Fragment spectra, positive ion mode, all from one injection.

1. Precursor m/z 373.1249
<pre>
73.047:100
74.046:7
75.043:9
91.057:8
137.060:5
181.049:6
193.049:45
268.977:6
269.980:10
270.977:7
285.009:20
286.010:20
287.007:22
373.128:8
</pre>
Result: Reads as siloxane background ion. tR 6.0 min.

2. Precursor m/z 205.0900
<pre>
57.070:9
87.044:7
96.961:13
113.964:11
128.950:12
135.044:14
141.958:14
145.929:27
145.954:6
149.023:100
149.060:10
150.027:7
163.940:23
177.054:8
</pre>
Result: Low-mass fragments fit 87.044 C4H7O2+, 57.070 C4H9+. tR 6.0 min.

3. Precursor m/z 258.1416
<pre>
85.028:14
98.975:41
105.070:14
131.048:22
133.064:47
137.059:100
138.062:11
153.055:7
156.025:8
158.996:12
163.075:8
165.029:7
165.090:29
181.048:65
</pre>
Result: Not annotated. tR 6.1 min.

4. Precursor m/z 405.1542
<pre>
85.028:6 C4H5O2+
106.918:4
119.049:14 C8H7O+
123.044:6 C7H7O2+
123.117:19 C9H15+
137.060:20 C8H9O2+
147.044:100 C9H7O2+
148.046:5
167.070:29 C9H11O3+
179.070:14 C10H11O3+
195.066:6 C10H11O4+
243.748:4
252.085:5
326.047:5
</pre>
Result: Best ion formula, uncertain: C21H25O8+. tR 6.1 min.

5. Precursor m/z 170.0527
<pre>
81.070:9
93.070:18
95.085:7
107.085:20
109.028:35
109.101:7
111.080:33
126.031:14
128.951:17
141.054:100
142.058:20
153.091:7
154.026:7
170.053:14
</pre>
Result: C8H9O4+; most likely C8H8O4 as [M+H]+. No structure assigned. The selected precursor is its M+1 isotope peak. tR 6.1 min.

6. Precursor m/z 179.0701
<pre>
59.049:19 C3H7O+ loss of C7H4O2
75.026:20
84.960:13
105.033:24 C7H5O+ loss of C3H6O2
113.964:12
118.032:23
119.049:39 C8H7O+ loss of C2H4O2
119.085:16
137.964:11
147.044:100 C9H7O2+ loss of CH4O
150.027:12
161.096:16
165.055:13 C9H9O3+ loss of CH2
179.071:22 C10H11O3+ (precursor)
</pre>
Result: C10H11O3+; most likely C10H10O3 as [M+H]+. No structure assigned. tR 6.1 min.

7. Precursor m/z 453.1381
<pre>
111.044:12 C6H7O2+
123.044:30 C7H7O2+
139.039:57 C7H7O3+
147.044:10 C9H7O2+
149.023:15 C8H5O3+
153.054:7 C8H9O3+
165.055:12 C9H9O3+
177.054:7 C10H9O3+
181.049:100 C9H9O4+
182.053:13
191.034:9 C10H7O4+
205.049:13 C11H9O4+
207.065:5 C11H11O4+
223.059:17 C11H11O5+
</pre>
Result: Tentatively Catechin 7-O-glucopyranoside, OCC1OC(Oc2cc(O)c3c(c2)OC(c2ccc(O)c(O)c2)C(O)C3)C(O)C(O)C1O or a related isomer (C21H24O11, [M+H]+). Likely class: Flavonoids. tR 6.2 min.
Chance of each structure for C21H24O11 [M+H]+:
Catechin 7-O-glucopyranoside, OCC1OC(Oc2cc(O)c3c(c2)OC(c2ccc(O)c(O)c2)C(O)C3)C(O)C(O)C1O: 0.26
Catechin-5-O-glucoside, OCC1OC(Oc2cc(O)cc3c2CC(O)C(c2ccc(O)c(O)c2)O3)C(O)C(O)C1O: 0.05
epicatechin 8-C-beta-D-glucopyranoside, OCC1OC(c2c(O)cc(O)c3c2OC(c2ccc(O)c(O)c2)C(O)C3)C(O)C(O)C1O: 0.05
OCC1OC(C2c3c(O)cc(O)cc3OC(c3ccc(O)c(O)c3)C2O)C(O)C(O)C1O: 0.03
something else: 0.61

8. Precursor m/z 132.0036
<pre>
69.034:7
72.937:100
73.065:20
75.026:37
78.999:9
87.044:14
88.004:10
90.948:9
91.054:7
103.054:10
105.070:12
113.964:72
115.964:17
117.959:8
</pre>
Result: Unassigned. tR 6.3 min.

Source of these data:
Organisms in the study include: Bacteria, Fungi
Instrument: Q Exactive Plus
Study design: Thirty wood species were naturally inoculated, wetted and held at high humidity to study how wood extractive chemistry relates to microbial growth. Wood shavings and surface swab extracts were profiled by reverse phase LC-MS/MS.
Material: wood shavings extract
Extract: 50% methanol soak
Method: reverse phase LC-MS/MS, Q Exactive Plus
Study: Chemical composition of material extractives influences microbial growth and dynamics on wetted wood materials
Tags: metabolomics, built environment, wood
